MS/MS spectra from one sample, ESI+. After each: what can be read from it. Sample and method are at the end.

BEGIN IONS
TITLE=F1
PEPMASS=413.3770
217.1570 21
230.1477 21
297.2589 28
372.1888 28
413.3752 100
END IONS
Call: Tentative composition C29H49O+. RT 9.8 min.
Peak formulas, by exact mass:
  m/z 217.1570 C15H21O+ loss of C14H28
  m/z 297.2589 C22H33+ loss of C7H16O
  m/z 413.3752 precursor

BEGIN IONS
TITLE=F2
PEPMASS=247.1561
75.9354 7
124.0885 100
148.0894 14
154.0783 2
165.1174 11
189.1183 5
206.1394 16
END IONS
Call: Ranked ion formulas (unconfirmed): C13H19N4O+ (score 0.10, explains 57%). RT 9.9 min.

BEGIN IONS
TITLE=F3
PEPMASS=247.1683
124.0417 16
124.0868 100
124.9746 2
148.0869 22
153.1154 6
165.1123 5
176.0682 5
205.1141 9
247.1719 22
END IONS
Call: Tentative composition C12H19N6+. RT 10.4 min.
Peak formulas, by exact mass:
  m/z 124.0868 C6H10N3+ loss of C6H9N3
  m/z 148.0869 C8H10N3+ loss of C4H9N3
  m/z 165.1123 C8H13N4+ loss of C4H6N2

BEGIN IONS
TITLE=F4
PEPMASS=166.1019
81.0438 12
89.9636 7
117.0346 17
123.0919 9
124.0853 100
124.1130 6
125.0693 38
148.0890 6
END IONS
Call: Not annotated. RT 10.4 min.

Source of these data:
Sample origin: Rosmarinus officinalis
Acquired on: Maxis II qTOF
Setting: plant zone 7
Method: Maxis II qTOF
Material: stem
Project: Rosmarinus officinalis - Rosemary plant - 3D molecular cartography
Repository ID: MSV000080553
